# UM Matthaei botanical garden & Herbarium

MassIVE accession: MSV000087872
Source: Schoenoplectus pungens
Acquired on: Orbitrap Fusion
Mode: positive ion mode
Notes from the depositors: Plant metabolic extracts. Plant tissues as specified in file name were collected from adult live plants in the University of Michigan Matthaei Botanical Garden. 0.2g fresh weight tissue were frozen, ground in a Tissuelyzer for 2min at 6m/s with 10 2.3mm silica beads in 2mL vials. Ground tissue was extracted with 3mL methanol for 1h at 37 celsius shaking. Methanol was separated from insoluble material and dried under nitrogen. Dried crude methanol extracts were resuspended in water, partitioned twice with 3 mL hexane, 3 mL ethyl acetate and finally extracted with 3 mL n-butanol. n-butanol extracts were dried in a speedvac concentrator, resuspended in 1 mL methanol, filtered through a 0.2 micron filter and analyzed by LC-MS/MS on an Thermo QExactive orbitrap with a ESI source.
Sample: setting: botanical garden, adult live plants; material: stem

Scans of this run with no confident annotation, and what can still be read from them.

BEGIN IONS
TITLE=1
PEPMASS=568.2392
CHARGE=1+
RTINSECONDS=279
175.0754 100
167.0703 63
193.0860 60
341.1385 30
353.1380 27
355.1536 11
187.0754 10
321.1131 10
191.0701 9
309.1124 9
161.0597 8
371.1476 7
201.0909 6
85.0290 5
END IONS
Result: [M+NH4]+ of C27H34O12; a weak lead is COc1cc(C2Oc3c(OC)cc(C=CCO)cc3C2COC2OC(CO)C(O)C(O)C2O)cc(OC)c1O or something close to it. Likely class: 2-arylbenzofuran flavonoids.
Assigned peaks: m/z 85.0290 C4H5O2+; m/z 161.0597 C10H9O2+; m/z 167.0703 C9H11O3+; m/z 175.0754 C11H11O2+; m/z 187.0754 C12H11O2+; m/z 191.0701 C11H11O3+; m/z 193.0860 C11H13O3+; m/z 201.0909 C13H13O2+; m/z 309.1124 C19H17O4+; m/z 341.1385 C20H21O5+

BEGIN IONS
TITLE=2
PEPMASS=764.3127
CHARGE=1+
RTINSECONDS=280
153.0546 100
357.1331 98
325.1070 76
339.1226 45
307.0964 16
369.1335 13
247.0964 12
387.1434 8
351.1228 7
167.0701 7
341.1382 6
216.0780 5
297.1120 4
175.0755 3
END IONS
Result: [M+NH4]+ of C37H46O16; a weak lead is COc1cc(C(O)C(CO)Oc2c(OC)cc(C3Oc4c(OC)cc(C=CCO)cc4C3COC3OC(CO)C(O)C(O)C3O)cc2OC)ccc1O or something close to it. Likely class: 2-arylbenzofuran flavonoids.
Possible structures for C37H46O16 [M+NH4]+ (probability): 13% COc1cc(C(O)C(CO)Oc2c(OC)cc(C3Oc4c(OC)cc(C=CCO)cc4C3COC3OC(CO)C(O)C(O)C3O)cc2OC)ccc1O; 3% COc1cc(C(O)C(CO)Oc2c(OC)cc(C3Oc4c(OC)cc(C=CCO)cc4C3CO)cc2OC)ccc1OC1OC(CO)C(O)C(O)C1O (in silico); 84% other
Assigned peaks: m/z 153.0546 C8H9O3+; m/z 167.0701 C9H11O3+; m/z 247.0964 C14H15O4+; m/z 307.0964 C19H15O4+; m/z 325.1070 C19H17O5+; m/z 339.1226 C20H19O5+; m/z 341.1382 C20H21O5+; m/z 351.1228 C21H19O5+; m/z 357.1331 C20H21O6+; m/z 369.1335 C21H21O6+

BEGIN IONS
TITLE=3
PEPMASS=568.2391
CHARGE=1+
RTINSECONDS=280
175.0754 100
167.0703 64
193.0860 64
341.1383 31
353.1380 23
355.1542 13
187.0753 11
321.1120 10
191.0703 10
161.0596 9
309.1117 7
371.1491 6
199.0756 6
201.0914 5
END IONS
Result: [M+NH4]+ of C27H34O12; a weak lead is COc1cc(C2Oc3c(OC)cc(C=CCO)cc3C2COC2OC(CO)C(O)C(O)C2O)cc(OC)c1O or something close to it. Likely class: 2-arylbenzofuran flavonoids.
Assigned peaks: m/z 161.0596 C10H9O2+; m/z 167.0703 C9H11O3+; m/z 175.0754 C11H11O2+; m/z 187.0753 C12H11O2+; m/z 191.0703 C11H11O3+; m/z 193.0860 C11H13O3+; m/z 199.0756 C13H11O2+; m/z 201.0914 C13H13O2+; m/z 341.1383 C20H21O5+; m/z 355.1542 C21H23O5+; m/z 371.1491 C21H23O6+

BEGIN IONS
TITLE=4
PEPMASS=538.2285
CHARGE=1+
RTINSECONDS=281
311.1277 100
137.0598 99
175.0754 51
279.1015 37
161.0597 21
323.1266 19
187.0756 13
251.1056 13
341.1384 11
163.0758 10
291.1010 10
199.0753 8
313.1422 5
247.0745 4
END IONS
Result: [M+NH4]+ of C26H32O11; a weak lead is COc1cc(C2Oc3c(OC)cc(C=CCO)cc3C2COC2OC(CO)C(O)C(O)C2O)ccc1O or something close to it. Likely class: 2-arylbenzofuran flavonoids.
Possible structures for C26H32O11 [M+NH4]+ (probability): 30% Dehydrodiconiferyl alcohol 4-O-beta-D-glucopyranoside, COc1cc(C2Oc3c(OC)cc(C=CCO)cc3C2CO)ccc1OC1OC(CO)C(O)C(O)C1O; 5% COc1cc(C2Oc3c(OC)cc(C=CCO)cc3C2COC2OC(CO)C(O)C(O)C2O)ccc1O; 5% COc1cc(C2Oc3c(OC)cc(C=CCOC4OC(CO)C(O)C(O)C4O)cc3C2CO)ccc1O; 60% other
Assigned peaks: m/z 137.0598 C8H9O2+; m/z 161.0597 C10H9O2+; m/z 163.0758 C10H11O2+; m/z 175.0754 C11H11O2+; m/z 187.0756 C12H11O2+; m/z 199.0753 C13H11O2+; m/z 279.1015 C18H15O3+; m/z 311.1277 C19H19O4+; m/z 341.1384 C20H21O5+

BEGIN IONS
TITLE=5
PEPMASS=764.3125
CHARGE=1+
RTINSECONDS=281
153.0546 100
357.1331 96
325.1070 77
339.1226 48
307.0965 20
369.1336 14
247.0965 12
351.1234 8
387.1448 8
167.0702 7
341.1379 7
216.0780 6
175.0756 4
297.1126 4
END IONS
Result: [M+NH4]+ of C37H46O16; a weak lead is COc1cc(C(O)C(CO)Oc2c(OC)cc(C3Oc4c(OC)cc(C=CCO)cc4C3COC3OC(CO)C(O)C(O)C3O)cc2OC)ccc1O or something close to it. Likely class: 2-arylbenzofuran flavonoids.
Possible structures for C37H46O16 [M+NH4]+ (probability): 13% COc1cc(C(O)C(CO)Oc2c(OC)cc(C3Oc4c(OC)cc(C=CCO)cc4C3COC3OC(CO)C(O)C(O)C3O)cc2OC)ccc1O; 3% COc1cc(C(O)C(CO)Oc2c(OC)cc(C3Oc4c(OC)cc(C=CCO)cc4C3CO)cc2OC)ccc1OC1OC(CO)C(O)C(O)C1O (in silico); 84% other
Assigned peaks: m/z 153.0546 C8H9O3+; m/z 167.0702 C9H11O3+; m/z 175.0756 C11H11O2+; m/z 247.0965 C14H15O4+; m/z 307.0965 C19H15O4+; m/z 325.1070 C19H17O5+; m/z 339.1226 C20H19O5+; m/z 351.1234 C21H19O5+; m/z 357.1331 C20H21O6+; m/z 369.1336 C21H21O6+; m/z 387.1448 C21H23O7+

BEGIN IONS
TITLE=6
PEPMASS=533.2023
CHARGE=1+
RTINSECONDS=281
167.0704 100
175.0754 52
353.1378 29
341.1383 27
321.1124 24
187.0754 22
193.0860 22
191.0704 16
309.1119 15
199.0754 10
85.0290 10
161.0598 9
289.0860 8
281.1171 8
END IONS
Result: [M+H-H2O]+ of C27H34O12; a weak lead is COc1cc(C2Oc3c(OC)cc(C=CCO)cc3C2COC2OC(CO)C(O)C(O)C2O)cc(OC)c1O or something close to it. Likely class: 2-arylbenzofuran flavonoids.
Assigned peaks: m/z 85.0290 C4H5O2+; m/z 161.0598 C10H9O2+; m/z 167.0704 C9H11O3+; m/z 175.0754 C11H11O2+; m/z 187.0754 C12H11O2+; m/z 191.0704 C11H11O3+; m/z 193.0860 C11H13O3+; m/z 199.0754 C13H11O2+; m/z 281.1171 C18H17O3+; m/z 289.0860 C19H13O3+; m/z 309.1119 C19H17O4+; m/z 321.1124 C20H17O4+; m/z 341.1383 C20H21O5+

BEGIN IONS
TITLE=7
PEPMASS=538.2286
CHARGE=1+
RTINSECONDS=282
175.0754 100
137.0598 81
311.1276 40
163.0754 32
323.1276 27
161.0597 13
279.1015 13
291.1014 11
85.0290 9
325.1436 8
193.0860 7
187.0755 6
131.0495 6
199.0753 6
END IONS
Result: [M+NH4]+ of C26H32O11; a weak lead is COc1cc(C2Oc3c(OC)cc(C=CCO)cc3C2COC2OC(CO)C(O)C(O)C2O)ccc1O or something close to it. Likely class: 2-arylbenzofuran flavonoids.
Possible structures for C26H32O11 [M+NH4]+ (probability): 30% Dehydrodiconiferyl alcohol 4-O-beta-D-glucopyranoside, COc1cc(C2Oc3c(OC)cc(C=CCO)cc3C2CO)ccc1OC1OC(CO)C(O)C(O)C1O; 5% COc1cc(C2Oc3c(OC)cc(C=CCO)cc3C2COC2OC(CO)C(O)C(O)C2O)ccc1O; 5% COc1cc(C2Oc3c(OC)cc(C=CCOC4OC(CO)C(O)C(O)C4O)cc3C2CO)ccc1O; 60% other
Assigned peaks: m/z 85.0290 C4H5O2+; m/z 131.0495 C9H7O+; m/z 137.0598 C8H9O2+; m/z 161.0597 C10H9O2+; m/z 163.0754 C10H11O2+; m/z 175.0754 C11H11O2+; m/z 187.0755 C12H11O2+; m/z 193.0860 C11H13O3+; m/z 199.0753 C13H11O2+; m/z 279.1015 C18H15O3+; m/z 291.1014 C19H15O3+; m/z 311.1276 C19H19O4+; m/z 325.1436 C20H21O4+

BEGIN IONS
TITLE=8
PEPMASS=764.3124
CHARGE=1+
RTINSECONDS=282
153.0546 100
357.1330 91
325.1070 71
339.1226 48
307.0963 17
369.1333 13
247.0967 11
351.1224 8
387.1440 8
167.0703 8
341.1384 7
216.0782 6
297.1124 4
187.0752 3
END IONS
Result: [M+NH4]+ of C37H46O16; a weak lead is COc1cc(C(O)C(CO)Oc2c(OC)cc(C3Oc4c(OC)cc(C=CCO)cc4C3COC3OC(CO)C(O)C(O)C3O)cc2OC)ccc1O or something close to it. Likely class: 2-arylbenzofuran flavonoids.
Possible structures for C37H46O16 [M+NH4]+ (probability): 13% COc1cc(C(O)C(CO)Oc2c(OC)cc(C3Oc4c(OC)cc(C=CCO)cc4C3COC3OC(CO)C(O)C(O)C3O)cc2OC)ccc1O; 3% COc1cc(C(O)C(CO)Oc2c(OC)cc(C3Oc4c(OC)cc(C=CCO)cc4C3CO)cc2OC)ccc1OC1OC(CO)C(O)C(O)C1O (in silico); 84% other
Assigned peaks: m/z 153.0546 C8H9O3+; m/z 167.0703 C9H11O3+; m/z 247.0967 C14H15O4+; m/z 307.0963 C19H15O4+; m/z 325.1070 C19H17O5+; m/z 339.1226 C20H19O5+; m/z 341.1384 C20H21O5+; m/z 351.1224 C21H19O5+; m/z 357.1330 C20H21O6+; m/z 369.1333 C21H21O6+; m/z 387.1440 C21H23O7+

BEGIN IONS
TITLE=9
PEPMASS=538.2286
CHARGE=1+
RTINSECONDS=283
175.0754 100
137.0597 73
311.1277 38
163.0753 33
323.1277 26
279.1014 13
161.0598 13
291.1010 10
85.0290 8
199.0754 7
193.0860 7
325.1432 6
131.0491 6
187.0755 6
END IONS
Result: [M+NH4]+ of C26H32O11; a weak lead is COc1cc(C2Oc3c(OC)cc(C=CCO)cc3C2COC2OC(CO)C(O)C(O)C2O)ccc1O or something close to it. Likely class: 2-arylbenzofuran flavonoids.
Possible structures for C26H32O11 [M+NH4]+ (probability): 30% Dehydrodiconiferyl alcohol 4-O-beta-D-glucopyranoside, COc1cc(C2Oc3c(OC)cc(C=CCO)cc3C2CO)ccc1OC1OC(CO)C(O)C(O)C1O; 5% COc1cc(C2Oc3c(OC)cc(C=CCO)cc3C2COC2OC(CO)C(O)C(O)C2O)ccc1O; 5% COc1cc(C2Oc3c(OC)cc(C=CCOC4OC(CO)C(O)C(O)C4O)cc3C2CO)ccc1O; 60% other
Assigned peaks: m/z 85.0290 C4H5O2+; m/z 131.0491 C9H7O+; m/z 137.0597 C8H9O2+; m/z 161.0598 C10H9O2+; m/z 163.0753 C10H11O2+; m/z 175.0754 C11H11O2+; m/z 187.0755 C12H11O2+; m/z 193.0860 C11H13O3+; m/z 199.0754 C13H11O2+; m/z 279.1014 C18H15O3+; m/z 311.1277 C19H19O4+; m/z 325.1432 C20H21O4+

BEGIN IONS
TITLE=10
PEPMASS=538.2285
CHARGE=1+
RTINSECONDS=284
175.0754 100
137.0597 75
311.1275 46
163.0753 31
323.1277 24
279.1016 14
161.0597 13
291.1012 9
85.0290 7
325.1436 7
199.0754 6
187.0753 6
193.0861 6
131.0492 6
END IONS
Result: [M+NH4]+ of C26H32O11; a weak lead is COc1cc(C2Oc3c(OC)cc(C=CCO)cc3C2COC2OC(CO)C(O)C(O)C2O)ccc1O or something close to it. Likely class: 2-arylbenzofuran flavonoids.
Possible structures for C26H32O11 [M+NH4]+ (probability): 30% Dehydrodiconiferyl alcohol 4-O-beta-D-glucopyranoside, COc1cc(C2Oc3c(OC)cc(C=CCO)cc3C2CO)ccc1OC1OC(CO)C(O)C(O)C1O; 5% COc1cc(C2Oc3c(OC)cc(C=CCO)cc3C2COC2OC(CO)C(O)C(O)C2O)ccc1O; 5% COc1cc(C2Oc3c(OC)cc(C=CCOC4OC(CO)C(O)C(O)C4O)cc3C2CO)ccc1O; 60% other
Assigned peaks: m/z 85.0290 C4H5O2+; m/z 131.0492 C9H7O+; m/z 137.0597 C8H9O2+; m/z 161.0597 C10H9O2+; m/z 163.0753 C10H11O2+; m/z 175.0754 C11H11O2+; m/z 187.0753 C12H11O2+; m/z 193.0861 C11H13O3+; m/z 199.0754 C13H11O2+; m/z 279.1016 C18H15O3+; m/z 311.1275 C19H19O4+; m/z 325.1436 C20H21O4+

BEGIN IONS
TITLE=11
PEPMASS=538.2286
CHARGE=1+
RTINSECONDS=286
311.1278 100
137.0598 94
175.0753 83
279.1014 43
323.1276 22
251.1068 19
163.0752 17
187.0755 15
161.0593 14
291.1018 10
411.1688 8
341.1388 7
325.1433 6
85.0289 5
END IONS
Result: [M+NH4]+ of C26H32O11; a weak lead is COc1cc(C2Oc3c(OC)cc(C=CCO)cc3C2COC2OC(CO)C(O)C(O)C2O)ccc1O or something close to it. Likely class: 2-arylbenzofuran flavonoids.
Possible structures for C26H32O11 [M+NH4]+ (probability): 30% Dehydrodiconiferyl alcohol 4-O-beta-D-glucopyranoside, COc1cc(C2Oc3c(OC)cc(C=CCO)cc3C2CO)ccc1OC1OC(CO)C(O)C(O)C1O; 5% COc1cc(C2Oc3c(OC)cc(C=CCO)cc3C2COC2OC(CO)C(O)C(O)C2O)ccc1O; 5% COc1cc(C2Oc3c(OC)cc(C=CCOC4OC(CO)C(O)C(O)C4O)cc3C2CO)ccc1O; 60% other
Assigned peaks: m/z 85.0289 C4H5O2+; m/z 137.0598 C8H9O2+; m/z 161.0593 C10H9O2+; m/z 163.0752 C10H11O2+; m/z 175.0753 C11H11O2+; m/z 187.0755 C12H11O2+; m/z 251.1068 C17H15O2+; m/z 279.1014 C18H15O3+; m/z 291.1018 C19H15O3+; m/z 311.1278 C19H19O4+; m/z 325.1433 C20H21O4+; m/z 341.1388 C20H21O5+

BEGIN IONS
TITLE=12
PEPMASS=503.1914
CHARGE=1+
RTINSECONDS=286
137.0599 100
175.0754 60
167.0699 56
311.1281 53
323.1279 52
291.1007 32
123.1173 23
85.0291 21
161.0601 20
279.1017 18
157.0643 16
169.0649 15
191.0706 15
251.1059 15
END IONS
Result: Likely Dehydrodiconiferyl alcohol 4-O-beta-D-glucopyranoside, COc1cc(C2Oc3c(OC)cc(C=CCO)cc3C2CO)ccc1OC1OC(CO)C(O)C(O)C1O or a close isomer (C26H32O11, [M+H-H2O]+).
Possible structures for C26H32O11 [M+H-H2O]+ (probability): 17% Dehydrodiconiferyl alcohol 4-O-beta-D-glucopyranoside, COc1cc(C2Oc3c(OC)cc(C=CCO)cc3C2CO)ccc1OC1OC(CO)C(O)C(O)C1O; 83% other
Assigned peaks: m/z 85.0291 C4H5O2+; m/z 123.1173 C9H15+; m/z 137.0599 C8H9O2+; m/z 161.0601 C10H9O2+; m/z 167.0699 C9H11O3+; m/z 169.0649 C12H9O+; m/z 175.0754 C11H11O2+; m/z 191.0706 C11H11O3+; m/z 279.1017 C18H15O3+; m/z 311.1281 C19H19O4+; m/z 323.1279 C20H19O4+

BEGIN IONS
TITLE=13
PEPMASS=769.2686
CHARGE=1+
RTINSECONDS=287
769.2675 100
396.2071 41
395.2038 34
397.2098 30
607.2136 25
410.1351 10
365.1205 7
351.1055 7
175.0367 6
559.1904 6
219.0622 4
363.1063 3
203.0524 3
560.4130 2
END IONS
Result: [M+Na]+ of C37H46O16; a weak lead is COc1cc(C2OC(c3cc(OC)c(OC(CO)C(O)c4ccc(OC5OC(CO)C(O)C(O)C5O)c(OC)c4)c(OC)c3)C3COCC23)ccc1O or something close to it. A better scan would help confirm this.
Assigned peaks: m/z 175.0367 C8H8NaO3+; m/z 203.0524 C6H12NaO6+; m/z 351.1055 C15H20NaO8+; m/z 363.1063 C16H20NaO8+; m/z 365.1205 C16H22NaO8+; m/z 395.2038 C19H32NaO7+; m/z 396.2071 C26H29NaO2+•; m/z 397.2098 C17H33O10+; m/z 410.1351 C21H23NaO7+•; m/z 769.2675 C37H46NaO16+ precursor

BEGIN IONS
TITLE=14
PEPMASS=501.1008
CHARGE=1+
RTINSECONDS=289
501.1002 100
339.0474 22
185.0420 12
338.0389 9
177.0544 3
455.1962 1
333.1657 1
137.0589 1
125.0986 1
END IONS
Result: [M+Na]+ of C22H22O12; a weak lead is Isorhamnetin-3-O-glucoside, COc1cc(-c2oc3cc(O)cc(O)c3c(=O)c2OC2OC(CO)C(O)C(O)C2O)ccc1O or something close to it. Likely class: Flavonoids.
Possible structures for C22H22O12 [M+Na]+ (probability): 64% Isorhamnetin-3-O-glucoside, COc1cc(-c2oc3cc(O)cc(O)c3c(=O)c2OC2OC(CO)C(O)C(O)C2O)ccc1O; 20% Rhamnetin 3-galactoside, COc1cc(O)c2c(=O)c(OC3OC(CO)C(O)C(O)C3O)c(-c3ccc(O)c(O)c3)oc2c1; 16% other
Assigned peaks: m/z 177.0544 C10H9O3+; m/z 185.0420 C6H10NaO5+; m/z 339.0474 C16H12NaO7+; m/z 501.1002 C22H22NaO12+ precursor

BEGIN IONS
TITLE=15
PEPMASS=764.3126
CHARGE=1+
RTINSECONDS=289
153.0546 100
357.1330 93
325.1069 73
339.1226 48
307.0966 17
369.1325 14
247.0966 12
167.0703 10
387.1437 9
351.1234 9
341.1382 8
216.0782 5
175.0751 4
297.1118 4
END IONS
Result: [M+NH4]+ of C37H46O16; a weak lead is COc1cc(C(O)C(CO)Oc2c(OC)cc(C3Oc4c(OC)cc(C=CCO)cc4C3COC3OC(CO)C(O)C(O)C3O)cc2OC)ccc1O or something close to it. Likely class: 2-arylbenzofuran flavonoids.
Possible structures for C37H46O16 [M+NH4]+ (probability): 13% COc1cc(C(O)C(CO)Oc2c(OC)cc(C3Oc4c(OC)cc(C=CCO)cc4C3COC3OC(CO)C(O)C(O)C3O)cc2OC)ccc1O; 3% COc1cc(C(O)C(CO)Oc2c(OC)cc(C3Oc4c(OC)cc(C=CCO)cc4C3CO)cc2OC)ccc1OC1OC(CO)C(O)C(O)C1O (in silico); 84% other
Assigned peaks: m/z 153.0546 C8H9O3+; m/z 167.0703 C9H11O3+; m/z 175.0751 C11H11O2+; m/z 247.0966 C14H15O4+; m/z 307.0966 C19H15O4+; m/z 325.1069 C19H17O5+; m/z 339.1226 C20H19O5+; m/z 341.1382 C20H21O5+; m/z 351.1234 C21H19O5+; m/z 357.1330 C20H21O6+; m/z 387.1437 C21H23O7+
